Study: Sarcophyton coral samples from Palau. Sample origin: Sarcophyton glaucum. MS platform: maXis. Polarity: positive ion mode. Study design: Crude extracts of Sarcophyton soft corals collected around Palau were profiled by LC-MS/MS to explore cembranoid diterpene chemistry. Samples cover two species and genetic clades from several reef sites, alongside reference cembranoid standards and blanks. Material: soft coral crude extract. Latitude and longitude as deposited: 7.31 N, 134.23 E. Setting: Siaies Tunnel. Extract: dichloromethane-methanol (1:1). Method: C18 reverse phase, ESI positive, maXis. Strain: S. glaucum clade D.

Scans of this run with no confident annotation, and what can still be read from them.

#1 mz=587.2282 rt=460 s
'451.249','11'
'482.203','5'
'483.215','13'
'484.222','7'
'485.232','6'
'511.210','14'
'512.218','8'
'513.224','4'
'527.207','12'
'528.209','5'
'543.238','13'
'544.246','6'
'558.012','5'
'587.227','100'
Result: Precursor loses CO2 to 543.238, C2H4O2 to 527.207. Formula: undetermined. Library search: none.

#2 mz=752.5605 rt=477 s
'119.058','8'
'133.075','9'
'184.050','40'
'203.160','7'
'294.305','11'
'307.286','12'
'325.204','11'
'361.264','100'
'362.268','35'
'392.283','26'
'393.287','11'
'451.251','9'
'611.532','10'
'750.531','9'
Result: Best ion formula, uncertain: C43H79NO7P+. Class: Glycerophospholipids. This scan alone may not settle the call. Estimated probability 0.89.

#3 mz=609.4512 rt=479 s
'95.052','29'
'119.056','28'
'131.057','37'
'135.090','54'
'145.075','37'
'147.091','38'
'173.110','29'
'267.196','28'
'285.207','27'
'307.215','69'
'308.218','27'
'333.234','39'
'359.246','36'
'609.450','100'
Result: Formula: undetermined. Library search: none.

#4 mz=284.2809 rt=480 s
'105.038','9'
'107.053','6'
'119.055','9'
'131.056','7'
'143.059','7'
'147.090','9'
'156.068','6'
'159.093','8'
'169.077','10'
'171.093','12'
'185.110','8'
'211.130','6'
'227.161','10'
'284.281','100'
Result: Formula: undetermined. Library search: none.

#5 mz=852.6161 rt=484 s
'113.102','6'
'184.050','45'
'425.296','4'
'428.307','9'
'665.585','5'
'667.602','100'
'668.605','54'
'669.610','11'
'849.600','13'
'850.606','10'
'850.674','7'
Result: Best ion formula, uncertain: C48H87NO9P+. Estimated probability 0.52.

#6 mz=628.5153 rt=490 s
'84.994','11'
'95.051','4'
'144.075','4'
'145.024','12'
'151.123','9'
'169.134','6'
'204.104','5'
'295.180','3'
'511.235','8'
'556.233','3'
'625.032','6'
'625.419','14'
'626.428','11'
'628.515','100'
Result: Fragments with one fitting formula: 151.123 C9H15N2+. Formula: undetermined. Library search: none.

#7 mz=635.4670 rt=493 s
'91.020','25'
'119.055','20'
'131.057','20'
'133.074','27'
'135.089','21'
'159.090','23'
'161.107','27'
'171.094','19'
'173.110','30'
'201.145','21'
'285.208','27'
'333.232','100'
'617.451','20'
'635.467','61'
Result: Fragments with one fitting formula: 161.107 C10H13N2+. Formula: undetermined. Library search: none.

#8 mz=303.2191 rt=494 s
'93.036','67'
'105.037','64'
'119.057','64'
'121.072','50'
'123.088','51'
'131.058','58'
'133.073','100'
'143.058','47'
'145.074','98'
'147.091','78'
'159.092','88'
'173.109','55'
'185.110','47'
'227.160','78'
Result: Fragments with one fitting formula: 159.092 C10H11N2+. Often a marker: 159.092 (tryptophan immonium); isomers are possible. Formula: undetermined. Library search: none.
